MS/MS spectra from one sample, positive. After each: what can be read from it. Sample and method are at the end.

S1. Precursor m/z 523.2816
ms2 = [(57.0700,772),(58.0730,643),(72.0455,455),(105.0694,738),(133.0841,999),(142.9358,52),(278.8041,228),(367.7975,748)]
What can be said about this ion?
Small ions: 105.0694 C8H9+, 57.0700 C4H9+. No confident formula. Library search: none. RT 831 s.

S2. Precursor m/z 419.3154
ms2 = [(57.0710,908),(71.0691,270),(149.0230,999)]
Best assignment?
Likely formula C26H42O4 ([M+H]+, ion C26H43O4+). RT 832 s.

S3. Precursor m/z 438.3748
ms2 = [(57.0692,226,"C4H9+"),(69.0698,900,"C5H9+"),(85.1005,176,"C6H13+"),(89.0591,406),(95.0866,153),(133.0867,169),(143.0832,113),(159.1164,135,"C12H15+"),(197.0772,115),(255.2112,213,"C19H27+"),(315.2487,174),(379.3363,377,"C28H43+"),(396.3635,351,"C28H46N+"),(438.3716,999,"C30H48NO+ (precursor)")]
What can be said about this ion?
Best ion formula, uncertain: C30H48NO+. A better scan would help confirm this. RT 832 s.

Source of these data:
Organism or sample type: Tunicata
Mass spectrometer: 6545 Q-TOF LC/MS
Study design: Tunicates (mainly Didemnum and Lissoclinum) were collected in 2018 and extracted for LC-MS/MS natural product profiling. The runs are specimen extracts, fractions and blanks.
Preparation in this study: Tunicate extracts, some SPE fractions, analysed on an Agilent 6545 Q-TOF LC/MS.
Method: Agilent 6545 Q-TOF LC/MS
Material: tunicate
Title: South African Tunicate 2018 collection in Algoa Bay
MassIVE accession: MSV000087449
